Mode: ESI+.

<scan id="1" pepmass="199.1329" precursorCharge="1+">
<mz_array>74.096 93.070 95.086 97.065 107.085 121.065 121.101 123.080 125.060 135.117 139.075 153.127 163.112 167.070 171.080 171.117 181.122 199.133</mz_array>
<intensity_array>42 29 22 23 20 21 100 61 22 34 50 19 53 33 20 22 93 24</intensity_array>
<label>"" "C7H9+" "C7H11+" "C6H9O+" "C8H11+ (loss of C3H8O3)" "C8H9O+ (loss of C3H10O2)" "" "" "C7H9O2+ (loss of C4H10O)" "C10H15+ (loss of CH2O2 + H2O)" "C8H11O2+ (loss of C3H8O)" "C10H17O+ (loss of CH2O2)" "C11H15O+ (loss of 2 H2O)" "" "" "" "C11H17O2+ (loss of H2O)" "C11H19O3+ (precursor)"</label>
</scan>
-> Likely formula C11H18O3 ([M+H]+, ion C11H19O3+). Retention 325 s.

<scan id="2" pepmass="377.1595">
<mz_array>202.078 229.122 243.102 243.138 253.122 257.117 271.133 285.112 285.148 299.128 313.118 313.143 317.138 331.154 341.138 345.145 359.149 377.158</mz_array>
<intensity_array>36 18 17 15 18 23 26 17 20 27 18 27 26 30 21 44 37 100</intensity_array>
<label>"" "C15H17O2+" "C15H15O3+" "C16H19O2+" "C17H17O2+" "C16H17O3+" "C17H19O3+" "C17H17O4+ (loss of C3H8O3)" "C18H21O3+ (loss of C2H4O4)" "C18H19O4+ (loss of C2H6O3)" "" "C19H21O4+ (loss of CH2O2 + H2O)" "C18H21O5+ (loss of C2H4O2)" "C19H23O5+ (loss of CH2O2)" "C20H21O5+ (loss of 2 H2O)" "" "C20H23O6+ (loss of H2O)" "C20H25O7+ (precursor)"</label>
</scan>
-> Likely formula C20H24O7 ([M+H]+, ion C20H25O7+). Retention 325 s.

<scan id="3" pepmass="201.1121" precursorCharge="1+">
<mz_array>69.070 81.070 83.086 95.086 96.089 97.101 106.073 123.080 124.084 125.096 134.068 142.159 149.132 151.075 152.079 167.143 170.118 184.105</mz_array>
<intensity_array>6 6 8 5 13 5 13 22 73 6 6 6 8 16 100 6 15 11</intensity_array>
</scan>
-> Composition C10H17O4+; not identified further. This scan alone may not settle the call. Much of the strong signal is not assigned to this ion. Retention 329 s.

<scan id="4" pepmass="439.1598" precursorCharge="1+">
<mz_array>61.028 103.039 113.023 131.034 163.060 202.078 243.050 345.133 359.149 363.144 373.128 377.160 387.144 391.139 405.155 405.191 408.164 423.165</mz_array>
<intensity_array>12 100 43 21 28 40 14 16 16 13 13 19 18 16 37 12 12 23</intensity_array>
<label>"C2H5O2+" "C4H7O3+" "C5H5O3+" "C5H7O4+" "C6H11O5+" "" "C10H11O7+" "C19H21O6+ (loss of C2H6O4)" "C20H23O6+ (loss of CH4O4)" "C19H23O7+ (loss of C2H4O3)" "C20H21O7+ (loss of CH6O3)" "C20H25O7+ (loss of CH2O3)" "" "C20H23O8+ (loss of CH4O2)" "" "" "" ""</label>
</scan>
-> Tentative composition C21H27O10+. Retention 330 s.

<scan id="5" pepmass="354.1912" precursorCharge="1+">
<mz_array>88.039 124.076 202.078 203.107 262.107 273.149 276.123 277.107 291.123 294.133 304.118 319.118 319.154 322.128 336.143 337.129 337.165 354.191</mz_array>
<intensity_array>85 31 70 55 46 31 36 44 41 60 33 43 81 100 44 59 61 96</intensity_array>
<label>"C3H6NO2+" "C7H10NO+" "" "C13H15O2+" "" "C17H21O3+ (loss of CH7NO3)" "C15H18NO4+ (loss of C3H10O2)" "C15H17O5+ (loss of C3H11NO)" "C16H19O5+ (loss of C2H9NO)" "C15H20NO5+ (loss of C3H8O)" "" "" "C18H23O5+ (loss of H2O + NH3)" "" "" "" "C18H25O6+ (loss of NH3)" "C18H28NO6+ (precursor)"</label>
</scan>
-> Likely formula C18H27NO6 ([M+H]+, ion C18H28NO6+). This scan alone may not settle the call. Retention 330 s.

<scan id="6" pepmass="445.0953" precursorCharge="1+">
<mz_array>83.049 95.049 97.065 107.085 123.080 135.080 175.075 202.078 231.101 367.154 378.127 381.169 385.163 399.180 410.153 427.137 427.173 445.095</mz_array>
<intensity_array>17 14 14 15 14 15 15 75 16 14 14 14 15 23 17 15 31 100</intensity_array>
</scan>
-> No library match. Formula: undetermined. By mass alone: 135.080 C9H11O+, 107.085 C8H11+, 97.065 C6H9O+, 95.049 C6H7O+, 83.049 C5H7O+. Retention 330 s.

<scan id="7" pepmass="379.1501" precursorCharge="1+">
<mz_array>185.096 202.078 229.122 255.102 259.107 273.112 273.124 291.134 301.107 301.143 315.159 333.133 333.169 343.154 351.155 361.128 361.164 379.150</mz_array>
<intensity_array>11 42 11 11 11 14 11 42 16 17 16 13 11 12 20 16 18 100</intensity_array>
<label>"C13H13O+" "" "C15H17O2+" "C16H15O3+" "C14H15N2O3+" "C16H17O4+" "C15H17N2O3+" "C15H19N2O4+ (loss of C3H4O3)" "C17H17O5+ (loss of CH6N2O2)" "" "" "" "" "" "C17H23N2O6+ (loss of CO)" "" "" "C18H23N2O7+ (precursor)"</label>
</scan>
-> Tentative composition C18H23N2O7+. This spectrum alone may not be enough to confirm it. Retention 331 s.

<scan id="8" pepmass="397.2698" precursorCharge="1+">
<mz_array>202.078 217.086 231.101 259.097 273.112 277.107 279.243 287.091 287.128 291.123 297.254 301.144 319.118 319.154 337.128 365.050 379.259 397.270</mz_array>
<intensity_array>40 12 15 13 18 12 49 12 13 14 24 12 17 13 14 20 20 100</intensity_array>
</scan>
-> Composition C21H37N2O5+; not identified further. This scan alone may not settle the call. Retention 334 s.

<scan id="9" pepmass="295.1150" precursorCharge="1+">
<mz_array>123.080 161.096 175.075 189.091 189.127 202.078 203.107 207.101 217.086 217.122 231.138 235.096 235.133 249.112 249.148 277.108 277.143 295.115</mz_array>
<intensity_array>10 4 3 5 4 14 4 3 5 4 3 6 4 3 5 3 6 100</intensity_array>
<label>"" "C11H13O+" "C11H11O2+" "C12H13O2+" "" "" "C13H15O2+ (loss of H5NaO4)" "C12H15O3+ (loss of CH5NaO3)" "C13H13O3+ (loss of H7NaO3)" "" "" "C13H15O4+ (loss of H5NaO2)" "" "" "" "" "" "C13H20NaO6+ (precursor)"</label>
</scan>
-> Composition C13H20NaO6+; not identified further. Another ion of the same compound would help confirm this. Retention 336 s.

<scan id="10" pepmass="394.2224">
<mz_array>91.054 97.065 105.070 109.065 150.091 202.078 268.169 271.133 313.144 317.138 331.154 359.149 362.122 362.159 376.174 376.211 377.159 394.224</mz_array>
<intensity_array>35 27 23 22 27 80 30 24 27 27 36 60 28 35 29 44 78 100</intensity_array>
<label>"C7H7+" "C6H9O+" "C8H9+" "C7H9O+" "C9H12NO+" "" "C18H22NO+" "" "C19H21O4+ (loss of C2H11NO2)" "C18H21O5+ (loss of C3H11NO)" "C19H23O5+ (loss of C2H9NO)" "" "" "" "" "C21H30NO5+ (loss of H2O)" "" "C21H32NO6+ (precursor)"</label>
</scan>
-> Tentative composition C21H32NO6+. Retention 337 s.

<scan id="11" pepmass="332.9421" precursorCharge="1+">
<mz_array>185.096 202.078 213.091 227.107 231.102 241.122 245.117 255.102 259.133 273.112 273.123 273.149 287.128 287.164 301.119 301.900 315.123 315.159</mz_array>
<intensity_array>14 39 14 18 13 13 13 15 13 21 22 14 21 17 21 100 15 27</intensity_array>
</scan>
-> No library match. Formula: undetermined. Mass differences fit CH5N to 301.900. Retention 339 s.

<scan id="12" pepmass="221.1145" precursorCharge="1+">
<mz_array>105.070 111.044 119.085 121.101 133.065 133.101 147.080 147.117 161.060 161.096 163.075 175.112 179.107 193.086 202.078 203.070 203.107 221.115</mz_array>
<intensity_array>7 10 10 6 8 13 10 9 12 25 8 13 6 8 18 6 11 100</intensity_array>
<label>"C8H9+" "C6H7O2+" "C9H11+" "" "C9H9O+ (loss of C2H9NaO2)" "C10H13+ (loss of CH5NaO3)" "C10H11O+ (loss of CH7NaO2)" "C11H15+ (loss of H3NaO3)" "" "C11H13O+ (loss of H5NaO2)" "" "" "C11H15O2+ (loss of H3NaO)" "" "" "" "" "C11H18NaO3+ (precursor)"</label>
</scan>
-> Likely formula C11H18O3 ([M+Na]+, ion C11H18NaO3+). Retention 343 s.

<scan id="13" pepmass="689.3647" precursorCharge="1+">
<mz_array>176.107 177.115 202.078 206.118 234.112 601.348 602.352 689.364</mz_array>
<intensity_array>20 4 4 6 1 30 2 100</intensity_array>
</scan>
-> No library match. Formula candidates: C36H53N2O11+, score 0.23. Retention 346 s.

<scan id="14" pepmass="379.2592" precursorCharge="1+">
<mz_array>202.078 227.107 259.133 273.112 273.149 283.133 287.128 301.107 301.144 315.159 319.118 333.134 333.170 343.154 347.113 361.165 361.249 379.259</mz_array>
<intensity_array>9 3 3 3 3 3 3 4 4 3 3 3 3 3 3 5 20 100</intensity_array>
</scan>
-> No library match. Formula candidates: C21H35N2O4+, score 0.66. If right, neutral C21H34N2O4, [M+H]+. Mass differences fit H2O to 361.249. Retention 347 s.

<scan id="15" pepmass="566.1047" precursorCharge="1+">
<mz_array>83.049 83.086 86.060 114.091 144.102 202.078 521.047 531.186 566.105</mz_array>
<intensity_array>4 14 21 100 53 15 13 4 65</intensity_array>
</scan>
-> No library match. Formula: undetermined. Mass differences fit C2H7N to 521.047. By mass alone: 144.102 C7H14NO2+, 114.091 C6H12NO+, 86.060 C4H8NO+, 83.086 C6H11+. Retention 347 s.

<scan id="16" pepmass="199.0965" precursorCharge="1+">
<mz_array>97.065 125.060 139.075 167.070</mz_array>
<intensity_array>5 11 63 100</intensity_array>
<label>"C6H9O+" "C7H9O2+ (loss of C3H6O2)" "C8H11O2+ (loss of C2H4O2)" "C9H11O3+ (loss of CH4O)"</label>
</scan>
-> Likely formula C10H14O4 ([M+H]+, ion C10H15O4+). Retention 348 s.

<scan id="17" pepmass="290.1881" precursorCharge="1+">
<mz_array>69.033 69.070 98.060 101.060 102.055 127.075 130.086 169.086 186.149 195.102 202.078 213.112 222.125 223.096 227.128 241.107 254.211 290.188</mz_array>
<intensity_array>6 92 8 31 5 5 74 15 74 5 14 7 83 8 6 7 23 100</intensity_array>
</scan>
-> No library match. Formula candidates: C14H29NO3P+, score 0.29. Mass differences fit HCl to 254.211, C5H8 to 222.125. By mass alone: 130.086 C6H12NO2+, 127.075 C7H11O2+, 102.055 C4H8NO2+, 101.060 C5H9O2+, 98.060 C5H8NO+, 69.070 C5H9+, 69.033 C4H5O+. Retention 349 s.

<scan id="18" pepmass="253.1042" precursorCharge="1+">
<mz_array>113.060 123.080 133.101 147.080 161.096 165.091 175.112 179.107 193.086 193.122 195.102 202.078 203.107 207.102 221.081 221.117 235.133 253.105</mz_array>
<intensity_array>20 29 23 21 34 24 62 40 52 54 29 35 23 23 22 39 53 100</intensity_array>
<label>"C6H9O2+" "" "C10H13+" "C10H11O+" "C11H13O+ (loss of H5NaO4)" "C10H13O2+ (loss of CH5NaO3)" "" "C11H15O2+ (loss of H3NaO3)" "C11H13O3+ (loss of H5NaO2)" "" "C11H15O3+ (loss of H3NaO2)" "" "" "" "" "" "" "C11H18NaO5+ (precursor)"</label>
</scan>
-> Likely formula C11H18O5 ([M+Na]+, ion C11H18NaO5+). Retention 349 s.

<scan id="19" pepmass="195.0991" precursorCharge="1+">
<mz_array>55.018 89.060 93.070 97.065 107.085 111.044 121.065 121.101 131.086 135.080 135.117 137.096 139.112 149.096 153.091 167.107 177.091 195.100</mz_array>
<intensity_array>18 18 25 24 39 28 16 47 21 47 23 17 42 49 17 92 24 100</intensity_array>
<label>"C3H3O+" "C4H9O2+" "C7H9+" "C6H9O+ (loss of C3H7NaO2)" "C8H11+ (loss of CH5NaO3)" "C6H7O2+ (loss of C3H9NaO)" "C8H9O+ (loss of CH7NaO2)" "" "" "C9H11O+ (loss of H5NaO2)" "" "" "" "" "C9H13O2+ (loss of H3NaO)" "" "" "C9H16NaO3+ (precursor)"</label>
</scan>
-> Tentative composition C9H16NaO3+. This spectrum alone may not be enough to confirm it. Retention 350 s.

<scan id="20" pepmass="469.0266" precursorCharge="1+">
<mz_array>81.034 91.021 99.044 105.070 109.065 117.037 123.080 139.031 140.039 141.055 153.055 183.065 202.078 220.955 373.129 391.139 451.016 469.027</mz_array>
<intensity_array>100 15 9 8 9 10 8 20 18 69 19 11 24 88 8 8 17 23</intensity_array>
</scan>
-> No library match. Formula: undetermined. Mass differences fit H2O to 451.016. By mass alone: 153.055 C8H9O3+, 141.055 C7H9O3+, 109.065 C7H9O+, 105.070 C8H9+, 99.044 C5H7O2+, 81.034 C5H5O+. Retention 355 s.

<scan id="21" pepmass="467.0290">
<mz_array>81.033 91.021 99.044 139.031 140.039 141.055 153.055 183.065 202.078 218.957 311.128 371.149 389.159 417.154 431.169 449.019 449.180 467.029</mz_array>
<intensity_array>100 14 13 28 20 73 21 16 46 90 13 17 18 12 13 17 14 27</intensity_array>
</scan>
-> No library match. Formula: undetermined. Mass differences fit H2O to 449.019. By mass alone: 153.055 C8H9O3+, 141.055 C7H9O3+, 99.044 C5H7O2+, 81.033 C5H5O+. Retention 355 s.

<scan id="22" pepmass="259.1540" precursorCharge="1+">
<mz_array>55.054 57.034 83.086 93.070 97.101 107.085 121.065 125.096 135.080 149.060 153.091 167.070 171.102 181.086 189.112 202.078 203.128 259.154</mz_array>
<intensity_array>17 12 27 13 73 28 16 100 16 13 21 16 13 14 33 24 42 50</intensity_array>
<label>"C4H7+" "C3H5O+" "C6H11+" "C7H9+" "C7H13+" "C8H11+" "C8H9O+" "C8H13O+" "C9H11O+" "" "C9H13O2+" "" "C9H15O3+ (loss of C4H8O2)" "C10H13O3+ (loss of C3H10O2)" "C9H17O4+ (loss of C4H6O)" "" "C10H19O4+ (loss of C3H4O)" "C13H23O5+ (precursor)"</label>
</scan>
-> Likely formula C13H22O5 ([M+H]+, ion C13H23O5+). Retention 358 s.
Chance of each structure for C13H22O5 [M+H]+: 0.05 COC(=O)CCCCCCCC(=O)OCC1CO1 (in silico); 0.04 9-[(3-methyloxiran-2-yl)methoxy]-9-oxononanoic acid, CC1OC1COC(=O)CCCCCCCC(=O)O; 0.03 10-(oxiran-2-ylmethoxy)-10-oxodecanoic acid, O=C(O)CCCCCCCCC(=O)OCC1CO1; 0.88 not listed

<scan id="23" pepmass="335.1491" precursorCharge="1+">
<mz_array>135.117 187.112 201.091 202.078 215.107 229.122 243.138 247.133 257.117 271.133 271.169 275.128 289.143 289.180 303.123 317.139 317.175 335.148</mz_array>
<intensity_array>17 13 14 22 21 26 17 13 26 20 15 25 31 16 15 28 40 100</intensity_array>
<label>"C10H15+" "C13H15O+" "C13H13O2+" "" "C14H15O2+" "C15H17O2+" "C16H19O2+ (loss of C2H4O4)" "C15H19O3+ (loss of C3H4O3)" "C16H17O3+ (loss of C2H6O3)" "C17H19O3+ (loss of CH2O2 + H2O)" "" "C16H19O4+ (loss of C2H4O2)" "C17H21O4+ (loss of CH2O2)" "" "C17H19O5+ (loss of CH4O)" "C18H21O5+ (loss of H2O)" "" "C18H23O6+ (precursor)"</label>
</scan>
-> Composition C18H23O6+; not identified further. Retention 363 s.

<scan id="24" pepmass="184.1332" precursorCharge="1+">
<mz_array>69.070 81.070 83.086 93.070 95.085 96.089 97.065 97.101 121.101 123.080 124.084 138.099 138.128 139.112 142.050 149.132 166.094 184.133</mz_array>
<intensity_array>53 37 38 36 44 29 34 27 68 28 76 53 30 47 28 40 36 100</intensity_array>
<label>"C5H9+" "C6H9+" "C6H11+" "C7H9+ (loss of C3H9NO2)" "C7H11+ (loss of C3H7NO2)" "" "C6H9O+ (loss of C4H9NO)" "C7H13+ (loss of C3H5NO2)" "" "" "" "" "C9H16N+ (loss of CH2O2)" "C9H15O+ (loss of CH3NO)" "" "" "" "C10H18NO2+ (precursor)"</label>
</scan>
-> Composition C10H18NO2+; not identified further. Retention 366 s.

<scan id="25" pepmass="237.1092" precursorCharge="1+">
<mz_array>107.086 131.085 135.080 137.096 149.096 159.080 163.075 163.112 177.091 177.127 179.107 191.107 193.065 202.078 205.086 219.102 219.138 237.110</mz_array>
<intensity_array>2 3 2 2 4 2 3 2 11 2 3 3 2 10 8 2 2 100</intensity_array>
<label>"C8H11+" "C10H11+" "C9H11O+" "" "C10H13O+ (loss of CH5NaO3)" "C11H11O+ (loss of H7NaO3)" "C10H11O2+ (loss of CH7NaO2)" "C11H15O+ (loss of H3NaO3)" "C11H13O2+ (loss of H5NaO2)" "" "C11H15O2+ (loss of H3NaO2)" "" "" "" "" "" "" "C11H18NaO4+ (precursor)"</label>
</scan>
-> Likely formula C11H18O4 ([M+Na]+, ion C11H18NaO4+). Another ion of the same compound would help confirm this. Retention 369 s.

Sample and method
Instrument: Orbitrap Exploris 120
Preparation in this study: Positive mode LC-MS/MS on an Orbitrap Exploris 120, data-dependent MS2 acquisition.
Material: marine dissolved organic matter
Method: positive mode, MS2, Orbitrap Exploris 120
Title: DOM Interlab LCMS Study - Lab 19
Tags: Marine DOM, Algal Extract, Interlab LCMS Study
